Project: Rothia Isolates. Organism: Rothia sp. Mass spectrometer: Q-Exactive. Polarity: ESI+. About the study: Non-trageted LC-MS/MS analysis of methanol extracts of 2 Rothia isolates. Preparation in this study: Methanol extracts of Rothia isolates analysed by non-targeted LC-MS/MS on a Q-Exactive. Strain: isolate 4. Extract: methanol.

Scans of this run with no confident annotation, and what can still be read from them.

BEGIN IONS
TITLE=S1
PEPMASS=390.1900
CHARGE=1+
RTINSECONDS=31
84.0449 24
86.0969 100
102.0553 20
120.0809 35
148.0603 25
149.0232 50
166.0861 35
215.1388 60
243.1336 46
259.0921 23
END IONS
Small ions: 120.0809 C8H10N+, 102.0553 C4H8NO2+, 86.0969 C5H12N+, 84.0449 C4H6NO+. Commonly read as 120.0809 (phenylalanine immonium), 86.0969 (leucine or isoleucine immonium), 84.0449 (glutamate or glutamine fragment), though other structures fit.

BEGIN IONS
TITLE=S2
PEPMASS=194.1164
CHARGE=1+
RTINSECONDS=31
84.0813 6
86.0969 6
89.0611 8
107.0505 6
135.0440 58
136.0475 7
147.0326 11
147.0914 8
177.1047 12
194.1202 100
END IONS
Neutral losses: C3H9N to 135.0440. Small ions: 147.0914 C9H11N2+, 86.0969 C5H12N+, 84.0813 C5H10N+.

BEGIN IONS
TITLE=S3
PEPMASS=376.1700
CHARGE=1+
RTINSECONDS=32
84.0449 70 C4H6NO+
86.0969 23 C5H12N+
102.0552 34 C4H8NO2+
118.0864 100 C5H12NO2+
195.0762 30 C9H11N2O3+
201.1231 26 C9H17N2O3+
213.0868 23 C9H13N2O4+
229.1178 23 C10H17N2O4+
231.0971 28 C9H15N2O5+
241.0815 39 C10H13N2O5+
END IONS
Tentatively Glu-Glu-Val, CC(C)C(NC(=O)C(CCC(=O)O)NC(=O)C(N)CCC(=O)O)C(=O)O or a related isomer (C15H25N3O8, [M+H]+). Likely class: Polypeptides.
Chance of each structure for C15H25N3O8 [M+H]+: Glu-Glu-Val, CC(C)C(NC(=O)C(CCC(=O)O)NC(=O)C(N)CCC(=O)O)C(=O)O: 54%; none of these: 46%

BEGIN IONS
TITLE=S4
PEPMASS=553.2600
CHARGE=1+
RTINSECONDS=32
86.0605 20 C4H8NO+
127.0866 100 C6H11N2O+
155.0814 60 C7H11N2O2+
171.0763 28 C7H11N2O3+
229.1180 93 C10H17N2O4+
268.1288 19 C12H18N3O4+
286.1391 28 C12H20N3O5+
328.0934 22 C18H16O6+•
383.1926 21 C17H27N4O6+
553.2609 49 C24H37N6O9+ (precursor)
END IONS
Tentatively NCC(=O)N1CCCC1C(=O)N1CC(O)CC1C(=O)NCC(=O)N1CCCC1C(=O)N1CC(O)CC1C(=O)O or a related isomer (C24H36N6O9, [M+H]+). Likely class: Carboxylic acids and derivatives.
Chance of each structure for C24H36N6O9 [M+H]+: NCC(=O)N1CCCC1C(=O)N1CC(O)CC1C(=O)NCC(=O)N1CCCC1C(=O)N1CC(O)CC1C(=O)O: 52%; none of these: 48%

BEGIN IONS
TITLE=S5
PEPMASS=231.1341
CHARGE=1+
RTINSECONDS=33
84.0813 42 C5H10N+
86.0969 11 C5H12N+
102.0553 6 C4H8NO2+
126.0914 100 C7H12NO+
127.0948 9
129.1022 12 C6H13N2O+
130.0862 7 C6H12NO2+
186.1123 6 C9H16NO3+
187.0864 5
189.1232 8 C8H17N2O3+
END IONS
[M+H]+ of C10H18N2O4, probably N,N'-Diacetyl-lysine, CC(=O)NCCCCC(NC(C)=O)C(=O)O. Likely class: Carboxylic acids and derivatives.
Chance of each structure for C10H18N2O4 [M+H]+: N,N'-Diacetyl-lysine, CC(=O)NCCCCC(NC(C)=O)C(=O)O: 75%; none of these: 25%

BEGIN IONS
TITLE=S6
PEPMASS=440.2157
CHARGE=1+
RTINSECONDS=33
86.0606 24 C4H8NO+
110.0715 25 C5H8N3+
116.0708 57 C5H10NO2+
127.0867 100 C6H11N2O+
155.0814 61 C7H11N2O2+
171.0764 20 C7H11N2O3+
173.0920 20 C7H13N2O3+
227.1023 24 C10H15N2O4+
286.1395 44 C12H20N3O5+
440.2149 29 C19H30N5O7+ (precursor)
END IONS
Tentatively NCC(=O)N1CCCC1C(=O)N1CC(O)CC1C(=O)NCC(=O)N1CCCC1C(=O)O or a related isomer (C19H29N5O7, [M+H]+).
Chance of each structure for C19H29N5O7 [M+H]+: NCC(=O)N1CCCC1C(=O)N1CC(O)CC1C(=O)NCC(=O)N1CCCC1C(=O)O: 68%; none of these: 32%

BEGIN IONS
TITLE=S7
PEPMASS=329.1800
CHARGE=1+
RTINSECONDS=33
86.0969 7 C5H12N+
116.0708 42 C5H10NO2+
127.0867 17 C6H11N2O+
141.1022 19 C7H13N2O+
169.0971 20 C8H13N2O2+
169.1334 10 C9H17N2O+
183.1492 6 C10H19N2O+
186.1236 100 C8H16N3O2+
187.1272 11
214.1184 27 C9H16N3O3+
END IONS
Tentatively Asn-Val-Pro, CC(C)C(NC(=O)C(N)CC(N)=O)C(=O)N1CCCC1C(=O)O or a related isomer (C14H24N4O5, [M+H]+). Likely class: Carboxylic acids and derivatives.
Chance of each structure for C14H24N4O5 [M+H]+: Asn-Val-Pro, CC(C)C(NC(=O)C(N)CC(N)=O)C(=O)N1CCCC1C(=O)O: 52%; none of these: 48%

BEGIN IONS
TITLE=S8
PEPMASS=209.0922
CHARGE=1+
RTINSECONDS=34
84.0449 47 C4H6NO+
84.0812 6 C5H10N+
86.0605 7 C4H8NO+
86.0969 5
120.0810 6 C8H10N+
169.0970 7
181.0970 77 C9H13N2O2+
182.1007 9
183.1128 13
209.0919 100 C10H13N2O3+ (precursor)
END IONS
Best ion formula, uncertain: C10H13N2O3+.

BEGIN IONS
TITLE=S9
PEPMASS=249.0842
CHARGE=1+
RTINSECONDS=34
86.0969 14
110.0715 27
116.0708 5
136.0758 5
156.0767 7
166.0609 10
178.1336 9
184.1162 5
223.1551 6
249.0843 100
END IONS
Best ion formula, uncertain: C10H14N2NaO4+. Another ion of the same compound would help confirm this.

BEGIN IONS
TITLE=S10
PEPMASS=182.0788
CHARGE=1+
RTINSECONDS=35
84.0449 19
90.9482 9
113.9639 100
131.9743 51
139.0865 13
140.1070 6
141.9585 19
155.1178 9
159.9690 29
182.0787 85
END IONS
Small ions: 84.0449 C4H6NO+. Commonly read as 84.0449 (glutamate or glutamine fragment), though other structures fit.

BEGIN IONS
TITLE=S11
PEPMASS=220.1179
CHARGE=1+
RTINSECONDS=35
86.0969 14 C5H12N+
90.0554 78 C3H8NO2+
107.0494 40 C7H7O+
116.0344 15 C4H6NO3+ from *C(=O)NCCC(=O)O
130.0651 15 C9H8N+
158.0599 32
175.0864 100
184.0966 22 C9H14NO3+
202.1073 30 C9H16NO4+
220.1177 35 C9H18NO5+ (precursor)
END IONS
Best structure, with high confidence: pantothenic acid, CC(C)(CO)C(O)C(=O)NCCC(=O)O (C9H17NO5, [M+H]+).
Chance of each structure for C9H17NO5 [M+H]+: pantothenic acid, CC(C)(CO)C(O)C(=O)NCCC(=O)O: 91%; none of these: 9%

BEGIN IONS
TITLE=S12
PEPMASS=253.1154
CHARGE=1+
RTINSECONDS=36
86.0969 24 C5H12N+
87.0445 24 C4H7O2+
110.0716 42
120.0809 52 C8H10N+
136.0757 39 C8H10NO+
165.1022 32 C9H13N2O+
172.0966 42 C8H14NO3+
194.1288 24
195.1127 88 C10H15N2O2+
253.1158 100 C10H18N2NaO4+ (precursor)
END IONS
[M+Na]+ of C10H18N2O4, probably N,N'-Diacetyl-lysine, CC(=O)NCCCCC(NC(C)=O)C(=O)O. Likely class: Carboxylic acids and derivatives. Another ion of the same compound would help confirm this.

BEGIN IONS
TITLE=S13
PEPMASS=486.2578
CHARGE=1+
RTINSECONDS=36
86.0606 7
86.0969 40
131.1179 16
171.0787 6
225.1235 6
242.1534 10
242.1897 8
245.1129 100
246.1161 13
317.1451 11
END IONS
Small ions: 131.1179 C6H15N2O+, 86.0969 C5H12N+, 86.0606 C4H8NO+. Commonly read as 86.0969 (leucine or isoleucine immonium), though other structures fit.

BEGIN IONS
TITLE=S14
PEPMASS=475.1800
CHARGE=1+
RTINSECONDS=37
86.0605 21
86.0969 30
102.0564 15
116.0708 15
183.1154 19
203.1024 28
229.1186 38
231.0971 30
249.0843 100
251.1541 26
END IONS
Small ions: 116.0708 C5H10NO2+, 86.0969 C5H12N+, 86.0605 C4H8NO+. Commonly read as 86.0969 (leucine or isoleucine immonium), though other structures fit.

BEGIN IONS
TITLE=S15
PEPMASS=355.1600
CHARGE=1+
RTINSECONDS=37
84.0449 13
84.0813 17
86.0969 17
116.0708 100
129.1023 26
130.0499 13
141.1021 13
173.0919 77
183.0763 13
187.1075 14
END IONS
Small ions: 173.0919 C7H13N2O3+, 141.1021 C7H13N2O+, 130.0499 C5H8NO3+, 129.1023 C6H13N2O+, 116.0708 C5H10NO2+, 86.0969 C5H12N+, 84.0813 C5H10N+, 84.0449 C4H6NO+. Commonly read as 86.0969 (leucine or isoleucine immonium), 84.0813 (lysine or pipecolate immonium), though other structures fit. Formula candidates: C15H23N4O6+ 0.28.

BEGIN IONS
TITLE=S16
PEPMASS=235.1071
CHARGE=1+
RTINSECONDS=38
107.0494 84 C7H7O+
108.0527 7
129.0659 32 C5H9N2O2+
136.0757 100 C8H10NO+
137.0791 10
147.0439 3
162.0912 9 C10H12NO+
190.0861 4 C11H12NO2+
207.1125 19 C11H15N2O2+
235.1059 28 C12H15N2O3+ (precursor)
END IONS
Tentatively cyclo(L-Tyr-Ala), CC1NC(=O)C(Cc2ccc(O)cc2)NC1=O or a related isomer (C12H14N2O3, [M+H]+). Likely class: Carboxylic acids and derivatives.
Chance of each structure for C12H14N2O3 [M+H]+: cyclo(L-Tyr-Ala), CC1NC(=O)C(Cc2ccc(O)cc2)NC1=O: 68%; CC(O)C1=NC(Cc2ccc(O)cc2)C(=O)N1 (in silico): 3%; none of these: 29%

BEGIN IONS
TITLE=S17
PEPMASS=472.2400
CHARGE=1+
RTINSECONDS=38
84.0813 13 C5H10N+
86.0605 12 C4H8NO+
86.0969 34 C5H12N+
133.0608 34 C4H9N2O3+
199.1075 67 C9H15N2O3+
227.1024 100 C10H15N2O4+
228.1062 15
246.1446 25 C10H20N3O4+
340.1865 23 C16H26N3O5+
472.2382 26 C20H34N5O8+ (precursor)
END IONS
Best ion formula, uncertain: C20H34N5O8+. A better scan would help confirm this.

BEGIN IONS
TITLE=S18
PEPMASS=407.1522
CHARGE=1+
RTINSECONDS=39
84.0449 11 C4H6NO+
86.0970 6 C5H12N+
104.0543 5
130.0515 6
150.0583 9
195.0774 7
296.1239 6 C13H18N3O5+
310.1004 23 C11H17N3NaO6+
363.1268 6 C14H20N4NaO6+
407.1522 100 C16H24N4NaO7+ (precursor)
END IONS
Ion C16H24N4NaO7+, likely [M+Na]+ of C16H24N4O7; structure open. Another ion of the same compound would help confirm this.

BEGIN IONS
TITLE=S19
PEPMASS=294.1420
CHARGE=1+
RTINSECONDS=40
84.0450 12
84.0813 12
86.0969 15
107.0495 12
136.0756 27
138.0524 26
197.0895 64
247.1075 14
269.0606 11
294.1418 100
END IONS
Small ions: 136.0756 C8H10NO+, 107.0495 C7H7O+, 86.0969 C5H12N+, 84.0813 C5H10N+, 84.0450 C4H6NO+. Commonly read as 136.0756 (tyrosine immonium), 86.0969 (leucine or isoleucine immonium), 84.0813 (lysine or pipecolate immonium), though other structures fit.

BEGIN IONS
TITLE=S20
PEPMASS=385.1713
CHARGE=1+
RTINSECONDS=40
116.0708 100 C5H10NO2+
117.0742 6
127.0867 7 C6H11N2O+
158.0923 10 C6H12N3O2+
173.0919 92 C7H13N2O3+
174.0954 8
175.1188 7 C6H15N4O2+
195.0763 14 C9H11N2O3+
211.1073 13 C10H15N2O3+
215.1388 10 C10H19N2O3+
END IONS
Ion C16H25N4O7+, likely [M+H]+ of C16H24N4O7; structure open.
Chance of each structure for C16H24N4O7 [M+H]+: CC(O)C(NC(=O)C1CCC(=O)N1)C(=O)NCC(=O)N1CCCC1C(=O)O (in silico): 11%; none of these: 89%

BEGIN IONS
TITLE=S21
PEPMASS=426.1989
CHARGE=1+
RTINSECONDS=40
84.0450 74 C4H6NO+
84.0821 31
86.0606 32 C4H8NO+
86.0969 28 C5H12N+
101.0713 80 C4H9N2O+
116.0708 100 C5H10NO2+
155.0813 43 C7H11N2O2+
183.0791 30 C11H9N3+•
227.1060 31 C15H15O2+
311.1349 64 C13H19N4O5+
END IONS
Best ion formula, uncertain: C18H28N5O7+. Another ion of the same compound would help confirm this.

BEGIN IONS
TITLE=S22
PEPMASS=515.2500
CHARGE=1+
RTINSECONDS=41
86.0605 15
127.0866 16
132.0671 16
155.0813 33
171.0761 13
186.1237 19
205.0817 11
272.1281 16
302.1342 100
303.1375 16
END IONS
Small ions: 171.0761 C7H11N2O3+, 155.0813 C7H11N2O2+, 127.0866 C6H11N2O+, 86.0605 C4H8NO+. Formula candidates: C26H35N4O7+ 0.10.

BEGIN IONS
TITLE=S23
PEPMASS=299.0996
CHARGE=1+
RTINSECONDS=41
86.0969 34 C5H12N+
116.0708 54 C5H10NO2+
126.0914 10 C7H12NO+
129.1023 9 C6H13N2O+
155.0813 9 C7H11N2O2+
155.1177 18 C8H15N2O+
172.0966 8 C8H14NO3+
173.1283 36 C8H17N2O2+
201.1232 100 C9H17N2O3+
202.1266 14
END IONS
Ion C11H20KN2O5+, likely [M+K]+ of C11H20N2O5; structure open. Likely class: Carboxylic acids and derivatives. Another ion of the same compound would help confirm this.

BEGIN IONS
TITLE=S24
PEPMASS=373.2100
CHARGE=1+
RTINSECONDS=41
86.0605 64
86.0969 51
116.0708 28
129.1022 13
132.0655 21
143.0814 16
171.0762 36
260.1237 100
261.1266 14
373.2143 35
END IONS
Small ions: 171.0762 C7H11N2O3+, 143.0814 C6H11N2O2+, 132.0655 C5H10NO3+, 129.1022 C6H13N2O+, 116.0708 C5H10NO2+, 86.0969 C5H12N+, 86.0605 C4H8NO+. Commonly read as 86.0969 (leucine or isoleucine immonium), though other structures fit.

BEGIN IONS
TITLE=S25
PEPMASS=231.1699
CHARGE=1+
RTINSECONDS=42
84.0813 5 C5H10N+
85.0289 22 C4H5O2+
86.0969 100 C5H12N+
87.0445 10 C4H7O2+
87.1001 8
116.0709 6 C5H10NO2+
171.0651 4
172.0966 4
173.0809 5
231.1699 7 C11H23N2O3+ (precursor)
END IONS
Ion C11H23N2O3+, likely [M+H]+ of C11H22N2O3; structure open. Likely class: Carboxylic acids and derivatives.
Chance of each structure for C11H22N2O3 [M+H]+: H-Ile-Val-OH, CCC(C)C(N)C(=O)NC(C(=O)O)C(C)C: 11%; Leucylvaline, CC(C)CC(N)C(=O)NC(C(=O)O)C(C)C: 5%; none of these: 84%

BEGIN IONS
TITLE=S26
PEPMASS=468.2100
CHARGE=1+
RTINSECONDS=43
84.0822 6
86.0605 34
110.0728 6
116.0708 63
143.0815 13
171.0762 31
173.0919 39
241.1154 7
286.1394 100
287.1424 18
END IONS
Small ions: 173.0919 C7H13N2O3+, 171.0762 C7H11N2O3+, 143.0815 C6H11N2O2+, 116.0708 C5H10NO2+, 86.0605 C4H8NO+. Formula candidates: C23H31N3NaO6+ 0.14.

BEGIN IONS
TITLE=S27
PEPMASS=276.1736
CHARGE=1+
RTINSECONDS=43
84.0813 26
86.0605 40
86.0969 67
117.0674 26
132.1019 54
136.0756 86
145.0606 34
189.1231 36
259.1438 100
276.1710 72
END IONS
Small ions: 132.1019 C6H14NO2+, 86.0969 C5H12N+, 86.0605 C4H8NO+, 84.0813 C5H10N+. Commonly read as 86.0969 (leucine or isoleucine immonium), 84.0813 (lysine or pipecolate immonium), though other structures fit.

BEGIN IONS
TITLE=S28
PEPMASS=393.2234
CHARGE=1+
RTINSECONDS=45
84.0449 25 C4H6NO+
86.0969 50 C5H12N+
110.0715 23
164.1092 24
230.1385 25 C11H20NO4+
269.0440 29
309.1805 100 C16H25N2O4+
310.1839 24
357.2017 43 C17H29N2O6+
366.0969 35
END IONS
Best ion formula, uncertain: C17H33N2O8+.

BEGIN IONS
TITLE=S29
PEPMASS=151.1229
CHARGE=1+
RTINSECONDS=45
81.0340 1
100.0247 1
109.0763 24 C6H9N2+
125.0710 16
128.0193 2
151.1229 100 C9H15N2+ (precursor)
END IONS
Ion C9H15N2+, likely [M+H]+ of C9H14N2; structure open.
Chance of each structure for C9H14N2 [M+H]+: 2-isobutyl-3-methylpyrazine, Cc1nccnc1CC(C)C: 11%; none of these: 89%

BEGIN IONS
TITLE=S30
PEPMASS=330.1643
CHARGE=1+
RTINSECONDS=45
86.0969 8 C5H12N+
102.0553 7 C4H8NO2+
116.0708 100 C5H10NO2+
117.0741 7
120.0656 19 C4H10NO3+
141.1021 5 C7H13N2O+
183.1126 10 C9H15N2O2+
186.1235 14 C8H16N3O2+
187.1077 27 C8H15N2O3+
214.1184 4 C9H16N3O3+
END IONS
Likely Val-Asp-Pro, CC(C)C(N)C(=O)NC(CC(=O)O)C(=O)N1CCCC1C(=O)O or a close isomer (C14H23N3O6, [M+H]+). Likely class: Carboxylic acids and derivatives.
Chance of each structure for C14H23N3O6 [M+H]+: Val-Asp-Pro, CC(C)C(N)C(=O)NC(CC(=O)O)C(=O)N1CCCC1C(=O)O: 71%; none of these: 29%

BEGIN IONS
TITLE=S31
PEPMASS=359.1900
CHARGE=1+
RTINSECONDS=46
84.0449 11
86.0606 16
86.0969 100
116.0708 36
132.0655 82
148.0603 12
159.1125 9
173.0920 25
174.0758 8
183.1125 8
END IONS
Small ions: 173.0920 C7H13N2O3+, 159.1125 C7H15N2O2+, 132.0655 C5H10NO3+, 116.0708 C5H10NO2+, 86.0969 C5H12N+, 86.0606 C4H8NO+, 84.0449 C4H6NO+. Commonly read as 86.0969 (leucine or isoleucine immonium), though other structures fit.

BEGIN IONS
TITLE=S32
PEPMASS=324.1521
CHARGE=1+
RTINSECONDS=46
86.0969 13 C5H12N+
116.0708 44 C5H10NO2+
154.0474 21 C5H9NNaO3+
181.0996 19
211.0692 17 C7H12N2NaO4+
211.1050 35 C8H16N2NaO3+
212.0677 13
213.1231 21 C10H17N2O3+
283.0370 27
324.1527 100 C13H23N3NaO5+ (precursor)
END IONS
Ion C13H23N3NaO5+, likely [M+Na]+ of C13H23N3O5; structure open. Likely class: Carboxylic acids and derivatives. Another ion of the same compound would help confirm this.

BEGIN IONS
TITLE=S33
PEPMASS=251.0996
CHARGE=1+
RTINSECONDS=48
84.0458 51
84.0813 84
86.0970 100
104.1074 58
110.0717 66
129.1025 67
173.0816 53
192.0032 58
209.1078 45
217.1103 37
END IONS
Small ions: 129.1025 C6H13N2O+, 104.1074 C5H14NO+, 86.0970 C5H12N+, 84.0813 C5H10N+. Commonly read as 104.1074 (choline), 86.0970 (leucine or isoleucine immonium), 84.0813 (lysine or pipecolate immonium), though other structures fit.

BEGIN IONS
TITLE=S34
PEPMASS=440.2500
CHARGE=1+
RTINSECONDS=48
86.0614 5
86.0969 10 C5H12N+
116.0708 23 C5H10NO2+
127.0866 9 C6H11N2O+
155.0816 9 C7H11N2O2+
200.1392 12 C9H18N3O2+
213.0944 5
213.1231 100 C10H17N2O3+
214.1265 12
230.1170 10 C14H16NO2+
END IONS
Ion C20H34N5O6+, likely [M+H]+ of C20H33N5O6; structure open. Likely class: Polypeptides.
Chance of each structure for C20H33N5O6 [M+H]+: CCC(C)C(NC(=O)C(N)CC(N)=O)C(=O)N1CCCC1C(=O)N1CCCC1C(=O)O (in silico): 13%; none of these: 87%
